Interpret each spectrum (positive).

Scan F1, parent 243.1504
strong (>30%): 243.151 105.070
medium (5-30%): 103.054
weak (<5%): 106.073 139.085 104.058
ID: C15H19N2O+; most likely C15H18N2O as [M+H]+. No structure assigned. It comes off at 169 s.
Peak assignments: 103.054 C8H7+ (loss of C7H12N2O) | 105.070 C8H9+ (loss of C7H10N2O) | 243.151 precursor

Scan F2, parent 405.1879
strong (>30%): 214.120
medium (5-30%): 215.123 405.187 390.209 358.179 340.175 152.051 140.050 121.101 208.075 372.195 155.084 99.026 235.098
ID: Fragments with one fitting formula: 140.050 C10H6N+, 121.101 C9H13+. It comes off at 202 s.

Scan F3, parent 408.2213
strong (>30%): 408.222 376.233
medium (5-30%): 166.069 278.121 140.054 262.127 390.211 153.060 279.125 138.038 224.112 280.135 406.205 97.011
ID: Mass differences fit H2O to 390.211. Formula candidates: C22H34NO4S+ (71% of fragment height). The first would be C22H33NO4S as [M+H]+. Assuming C22H34NO4S+: assigned ions: 390.211 C22H32NO3S+, 280.135 C15H22NO2S+, 278.121 C15H20NO2S+, 262.127 C15H20NOS+, 166.069 C9H12NS+, 97.011 C5H5S+. It comes off at 185 s.

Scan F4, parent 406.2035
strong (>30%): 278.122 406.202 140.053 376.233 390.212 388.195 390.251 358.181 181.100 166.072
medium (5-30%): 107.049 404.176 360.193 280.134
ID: No confident match or formula. It comes off at 183 s.

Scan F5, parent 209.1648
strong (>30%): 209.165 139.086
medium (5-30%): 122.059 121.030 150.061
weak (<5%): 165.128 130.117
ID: C12H21N2O+; most likely C12H20N2O as [M+H]+. No structure assigned. It comes off at 165 s.
Peak assignments: 122.059 C7H8NO+ (loss of C5H13N) | 139.086 C7H11N2O+ (loss of C5H10) | 165.128 C11H17O+ (loss of CH4N2) | 209.165 precursor

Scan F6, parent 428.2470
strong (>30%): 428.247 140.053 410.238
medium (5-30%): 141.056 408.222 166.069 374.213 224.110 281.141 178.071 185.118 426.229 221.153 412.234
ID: Best ion formula, uncertain: C22H38NO5S+. It comes off at 169 s.
Peak assignments: 140.053 C7H10NS+ | 166.069 C9H12NS+ | 178.071 C6H12NO5+ | 185.118 C10H17O3+ | 221.153 C14H21O2+ | 224.110 C12H18NOS+ | 281.141 C12H25O5S+ (loss of C10H13N) | 374.213 C22H32NO2S+ (loss of 3 H2O) | 410.238 C22H36NO4S+ (loss of H2O) | 428.247 precursor

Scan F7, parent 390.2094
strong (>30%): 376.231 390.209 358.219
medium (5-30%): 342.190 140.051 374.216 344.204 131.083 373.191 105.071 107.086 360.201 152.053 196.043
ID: Best ion formula, uncertain: C22H32NO3S+. This scan alone may not settle the call. It comes off at 177 s.

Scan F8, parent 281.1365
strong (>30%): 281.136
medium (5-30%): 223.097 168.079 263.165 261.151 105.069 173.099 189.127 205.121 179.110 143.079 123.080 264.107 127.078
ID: Best ion formula, uncertain: C13H22NaO5+. This scan alone may not settle the call. It comes off at 185 s.

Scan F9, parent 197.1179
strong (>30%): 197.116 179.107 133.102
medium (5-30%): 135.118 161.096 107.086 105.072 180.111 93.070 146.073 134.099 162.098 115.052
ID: Likely Loliolide, CC1(C)CC(O)CC2(C)OC(=O)C=C12 (C11H16O3, [M+H]+). It comes off at 168 s.
Peak assignments: 93.070 C7H9+ (loss of C4H8O3) | 107.086 C8H11+ (loss of C3H6O3) | 133.102 C10H13+ (loss of CH2O2 + H2O) | 135.118 C10H15+ (loss of CH2O3) | 146.073 C10H10O+• | 161.096 C11H13O+ (loss of 2 H2O) | 179.107 C11H15O2+ (loss of H2O) | 197.116 precursor
Chance of each structure for C11H16O3 [M+H]+: Loliolide, CC1(C)CC(O)CC2(C)OC(=O)C=C12, p=82% | other, p=18%

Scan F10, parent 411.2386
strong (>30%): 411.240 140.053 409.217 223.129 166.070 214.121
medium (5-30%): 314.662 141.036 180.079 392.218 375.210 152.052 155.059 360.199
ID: Unknown. It comes off at 194 s.

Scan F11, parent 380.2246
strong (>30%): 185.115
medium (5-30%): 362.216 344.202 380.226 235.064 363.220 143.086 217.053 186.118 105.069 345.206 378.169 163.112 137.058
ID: Mass differences fit 2 H2O to 344.202. Fragments with one fitting formula: 163.112 C11H15O+, 143.086 C11H11+. It comes off at 167 s.

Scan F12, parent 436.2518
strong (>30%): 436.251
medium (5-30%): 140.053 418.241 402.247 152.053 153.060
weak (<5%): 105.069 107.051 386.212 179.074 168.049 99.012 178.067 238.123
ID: Mass differences fit H2O to 418.241. Fragments with one fitting formula: 105.069 C8H9+. It comes off at 207 s.

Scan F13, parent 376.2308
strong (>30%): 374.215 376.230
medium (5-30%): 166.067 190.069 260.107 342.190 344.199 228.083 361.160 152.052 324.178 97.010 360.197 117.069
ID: Fragments with one fitting formula: 117.069 C9H9+. Formula candidates: C22H34NO2S+ (63% of fragment height). It comes off at 176 s.

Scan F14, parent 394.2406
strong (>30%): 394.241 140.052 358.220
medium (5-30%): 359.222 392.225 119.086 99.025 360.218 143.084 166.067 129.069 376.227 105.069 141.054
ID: Mass differences fit 2 H2O to 358.220. Fragments with one fitting formula: 119.086 C9H11+, 105.069 C8H9+. It comes off at 204 s.

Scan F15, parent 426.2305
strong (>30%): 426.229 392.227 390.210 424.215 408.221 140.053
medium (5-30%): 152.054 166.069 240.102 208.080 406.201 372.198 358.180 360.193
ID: Best ion formula, uncertain: C22H36NO5S+. This scan alone may not settle the call. It comes off at 176 s.
Peak assignments: 140.053 C7H10NS+ | 152.054 C8H10NS+ | 166.069 C9H12NS+ | 208.080 C11H14NOS+ | 358.180 C18H30O5S+• | 372.198 C22H30NO2S+ (loss of 3 H2O) | 390.210 C22H32NO3S+ (loss of 2 H2O) | 408.221 C22H34NO4S+ (loss of H2O) | 426.229 precursor

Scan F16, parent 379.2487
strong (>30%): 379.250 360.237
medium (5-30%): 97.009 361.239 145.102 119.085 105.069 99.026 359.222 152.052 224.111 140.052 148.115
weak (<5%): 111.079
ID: Best ion formula, uncertain: C22H35O5+. It comes off at 202 s.

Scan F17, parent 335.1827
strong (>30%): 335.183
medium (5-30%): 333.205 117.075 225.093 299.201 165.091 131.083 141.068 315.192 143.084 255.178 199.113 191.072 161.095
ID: Best ion formula, uncertain: C17H28NaO5+. This scan alone may not settle the call. It comes off at 203 s.

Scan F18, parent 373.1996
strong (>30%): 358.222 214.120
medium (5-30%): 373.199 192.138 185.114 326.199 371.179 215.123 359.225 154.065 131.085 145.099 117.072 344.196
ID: Best ion formula, uncertain: C20H30NaO5+. This scan alone may not settle the call. Much of the strong signal is not assigned to this ion. It comes off at 197 s.

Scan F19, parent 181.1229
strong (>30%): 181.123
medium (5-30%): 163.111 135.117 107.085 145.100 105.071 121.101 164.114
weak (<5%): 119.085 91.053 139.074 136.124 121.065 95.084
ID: Likely Dihydroactinidiolide, CC1(C)CCCC2(C)OC(=O)C=C12 (C11H16O2, [M+H]+). Likely class: Benzofurans. It comes off at 195 s.
Peak assignments: 91.053 C7H7+ (loss of C4H10O2) | 105.071 C8H9+ (loss of C3H8O2) | 107.085 C8H11+ (loss of C3H6O2) | 119.085 C9H11+ (loss of C2H6O2) | 121.065 C8H9O+ (loss of C3H8O) | 121.101 C9H13+ (loss of C2H4O2) | 135.117 C10H15+ (loss of CH2O2) | 139.074 C8H11O2+ (loss of C3H6) | 163.111 C11H15O+ (loss of H2O) | 181.123 precursor
Chance of each structure for C11H16O2 [M+H]+: Dihydroactinidiolide, CC1(C)CCCC2(C)OC(=O)C=C12, p=80% | other, p=20%

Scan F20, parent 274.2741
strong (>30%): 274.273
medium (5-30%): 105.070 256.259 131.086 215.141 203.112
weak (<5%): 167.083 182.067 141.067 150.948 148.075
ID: Ion formula C16H36NO2+; adduct and structure open. This scan alone may not settle the call. It comes off at 198 s.

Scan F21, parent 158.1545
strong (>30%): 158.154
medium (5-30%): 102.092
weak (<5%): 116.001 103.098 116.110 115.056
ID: C9H20NO+; most likely C9H19NO as [M+H]+. No structure assigned. This scan alone may not settle the call. It comes off at 197 s.
Peak assignments: 102.092 C5H12NO+ (loss of C4H8) | 158.154 precursor
Chance of each structure for C9H19NO [M+H]+: N-(2-methylpropyl)pentanamide, CCCCC(=O)NCC(C)C, p=11% | other, p=89%

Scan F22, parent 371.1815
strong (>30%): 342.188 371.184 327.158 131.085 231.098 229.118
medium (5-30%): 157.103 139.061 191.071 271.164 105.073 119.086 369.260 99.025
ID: Fragments with one fitting formula: 131.085 C10H11+, 119.086 C9H11+. It comes off at 205 s.

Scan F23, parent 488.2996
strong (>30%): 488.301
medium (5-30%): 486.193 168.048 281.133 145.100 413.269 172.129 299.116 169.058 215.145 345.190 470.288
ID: Ion formula C26H43NNaO6+; adduct and structure open. This scan alone may not settle the call. It comes off at 184 s.

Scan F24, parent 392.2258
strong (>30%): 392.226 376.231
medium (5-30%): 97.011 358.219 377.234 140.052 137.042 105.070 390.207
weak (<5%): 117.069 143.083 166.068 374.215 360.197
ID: Best ion formula, uncertain: C22H34NO3S+. It comes off at 179 s.

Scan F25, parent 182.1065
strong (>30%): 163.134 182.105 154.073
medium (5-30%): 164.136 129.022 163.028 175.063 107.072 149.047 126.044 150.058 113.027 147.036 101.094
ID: Mass differences fit C4H8 to 126.044. It comes off at 167 s.

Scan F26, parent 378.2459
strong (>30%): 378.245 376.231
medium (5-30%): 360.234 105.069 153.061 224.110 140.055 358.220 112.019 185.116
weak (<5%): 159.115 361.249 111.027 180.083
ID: Mass differences fit H2O to 360.234. Formula candidates: C22H36NO2S+ (70% of fragment height). It comes off at 209 s.

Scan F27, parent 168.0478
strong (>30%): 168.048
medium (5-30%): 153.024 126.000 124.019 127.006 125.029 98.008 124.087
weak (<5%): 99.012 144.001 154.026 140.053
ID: Best ion formula, uncertain: C8H10NOS+. Possibly formed in the source. It comes off at 178 s.
Peak assignments: 125.029 C6H7NS+• | 126.000 C5H4NOS+ (loss of C3H6) | 140.053 C7H10NS+ (loss of CO) | 153.024 C7H7NOS+• | 168.048 precursor

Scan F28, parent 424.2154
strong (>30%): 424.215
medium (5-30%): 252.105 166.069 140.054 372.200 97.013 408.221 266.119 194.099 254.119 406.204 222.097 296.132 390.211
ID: Mass differences fit H2O to 406.204. Formula candidates: C22H34NO5S+ (84% of fragment height). The first would be C22H33NO5S as [M+H]+. Assuming C22H34NO5S+: peaks explained: 406.204 C22H32NO4S+, 296.132 C15H22NO3S+, 252.105 C13H18NO2S+, 194.099 C11H16NS+, 166.069 C9H12NS+, 140.054 C7H10NS+, 97.013 CH5O5+. It comes off at 173 s.

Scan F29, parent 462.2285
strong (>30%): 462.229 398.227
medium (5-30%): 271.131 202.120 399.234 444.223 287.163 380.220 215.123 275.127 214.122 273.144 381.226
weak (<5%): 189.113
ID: [M+Na]+ of C23H37NO5S; a weak lead is LTE4, CCCCCC=CCC=CC=CC=CC(SCC(N)C(=O)O)C(O)CCCC(=O)O or something close to it. This scan alone may not settle the call. It comes off at 200 s.
Peak assignments: 189.113 C9H17O4+ | 202.120 C11H17NNaO+ | 214.122 C14H16NO+ | 271.131 C15H20NaO3+ (loss of C8H17NO2S) | 273.144 C15H22NaO3+ (loss of C8H15NO2S) | 398.227 C22H33NNaO4+ (loss of CH4OS) | 462.229 precursor
Chance of each structure for C23H37NO5S [M+Na]+: LTE4, CCCCCC=CCC=CC=CC=CC(SCC(N)C(=O)O)C(O)CCCC(=O)O, p=32% | 14,15-LTE4 (LMFA03020033), CCCCCC(O)C(C=CC=CC=CCC=CCCCC(=O)O)SCC(N)C(=O)O, p=4% | other, p=64%

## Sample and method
Sample origin: Cyanobacteria
MS platform: maXis
Dataset: Cyanobacteria Plate 32 33 34
Repository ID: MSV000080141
